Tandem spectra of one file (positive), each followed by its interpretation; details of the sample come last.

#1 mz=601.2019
133.0858: 27 C6H13O3+ / 233.0742: 141 / 261.1025: 27 / 365.1363: 105 / 381.0932: 144
479.1699: 72 / 598.4729: 38 / 599.4340: 26 / 599.4620: 28 / 601.2048: 999 C32H34NaO10+ precursor
Result: Likely formula C32H34O10 ([M+Na]+, ion C32H34NaO10+). This ion alone may not settle the call. Confidence 0.78. RT = 395 s

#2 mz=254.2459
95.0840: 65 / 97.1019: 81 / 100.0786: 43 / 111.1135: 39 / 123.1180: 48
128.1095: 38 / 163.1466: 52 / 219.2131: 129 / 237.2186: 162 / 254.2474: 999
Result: Ion formula probably C16H32NO+. RT = 397 s

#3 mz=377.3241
89.0609: 49 / 113.1215: 52 / 133.0827: 107 / 151.0903: 64 / 177.1116: 67
195.1221: 572 C8H19O5+ (loss of C13H26) / 196.1231: 102 / 275.1928: 49 / 375.2513: 56 / 377.3246: 999 C21H45O5+ precursor
Result: Likely formula C21H44O5 ([M+H]+, ion C21H45O5+). Likely class: Organooxygen compounds. Confidence 0.86. RT = 397 s.
Possible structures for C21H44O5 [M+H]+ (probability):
- 2-[2-[2-(2-tridecoxyethoxy)ethoxy]ethoxy]ethanol, CCCCCCCCCCCCCOCCOCCOCCOCCO, p=0.38
- 1-[2-[2-[2-(2-pentoxyethoxy)ethoxy]ethoxy]ethoxy]octane, CCCCCCCCOCCOCCOCCOCCOCCCCC, p=0.06
- 1-[2-[2-[2-(2-hexoxyethoxy)ethoxy]ethoxy]ethoxy]heptane, CCCCCCCOCCOCCOCCOCCOCCCCCC, p=0.05
- 2-[2-[2-(2-tridecan-7-yloxyethoxy)ethoxy]ethoxy]ethanol, CCCCCCC(CCCCCC)OCCOCCOCCOCCO, p=0.04
- 2-[2-[2-(2-tridecan-6-yloxyethoxy)ethoxy]ethoxy]ethanol, CCCCCCCC(CCCCC)OCCOCCOCCOCCO, p=0.04
- something else, p=0.43

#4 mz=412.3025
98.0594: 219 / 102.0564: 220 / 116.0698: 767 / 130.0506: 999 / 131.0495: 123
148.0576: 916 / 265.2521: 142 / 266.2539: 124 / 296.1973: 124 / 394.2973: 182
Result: Low-mass fragments fit 116.0698 C5H10NO2+, 102.0564 C4H8NO2+. RT = 399 s

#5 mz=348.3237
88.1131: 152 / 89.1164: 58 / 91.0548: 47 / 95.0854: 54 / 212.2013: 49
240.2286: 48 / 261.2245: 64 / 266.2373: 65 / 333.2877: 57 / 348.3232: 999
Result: Ion formula probably C23H42NO+. RT = 399 s

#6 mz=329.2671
95.0822: 92 / 109.0989: 129 / 219.1742: 85 / 219.2082: 252 / 237.2208: 999 C16H29O+ (loss of C3H8O3)
238.2243: 144 / 255.2237: 95 / 311.2594: 455 C19H35O3+ (loss of H2O) / 312.2654: 130 / 329.2646: 146
Result: Likely formula C19H36O4 ([M+H]+, ion C19H37O4+). A better scan would help confirm this. Confidence 0.77. RT = 401 s

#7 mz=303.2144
89.0237: 261 C3H5O3+ / 145.0850: 999 C7H13O3+ (loss of C9H18O2) / 146.0875: 62 / 201.1476: 135 C11H21O3+ (loss of C5H10O2)
Result: Likely dibutyl 2-butoxybutanedioate, CCCCOC(=O)CC(OCCCC)C(=O)OCCCC (C16H30O5, [M+H]+). Confidence 0.72. RT = 404 s.
Possible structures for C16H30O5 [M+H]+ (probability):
- dibutyl 2-butoxybutanedioate, CCCCOC(=O)CC(OCCCC)C(=O)OCCCC, p=0.72
- bis(2-methylpropyl) 2-(2-methylpropoxy)butanedioate, CC(C)COC(=O)CC(OCC(C)C)C(=O)OCC(C)C, p=0.03
- something else, p=0.25

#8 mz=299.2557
97.0977: 134 / 111.1154: 434 C8H15+ (loss of C10H20O3) / 125.1322: 164 C9H17+ (loss of C9H18O3) / 161.1303: 139 / 163.1411: 146
245.2210: 228 / 263.2364: 999 C18H31O+ (loss of 2 H2O) / 264.2386: 159 / 281.2447: 635 C18H33O2+ (loss of H2O) / 299.2573: 895 C18H35O3+ precursor
Result: Ion formula C18H35O3+; adduct and structure open. A better scan would help confirm this. Confidence 0.96. RT = 404 s.
Possible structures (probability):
- FA 18:1+1O, CCCCCCCCC1OC1CCCCCCCC(=O)O as [M+H]+, p=0.18
- 9,10-Dihydroxystearic acid, CCCCCCCCC(O)C(O)CCCCCCCC(=O)O as [M+H-H2O]+, p=0.03
- something else, p=0.79

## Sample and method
Organism: Homo sapiens
Instrument: maXis
Preparation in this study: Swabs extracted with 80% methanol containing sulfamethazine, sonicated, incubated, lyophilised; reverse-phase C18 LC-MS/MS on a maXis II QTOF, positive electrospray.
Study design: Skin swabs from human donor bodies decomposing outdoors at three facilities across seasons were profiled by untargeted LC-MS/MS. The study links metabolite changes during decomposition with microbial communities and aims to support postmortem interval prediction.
Extract: 80% methanol
Material: skin swab
Method: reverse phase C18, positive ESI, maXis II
Clinical group: deceased
Treatment: decomposition of donor body outdoors
Dataset: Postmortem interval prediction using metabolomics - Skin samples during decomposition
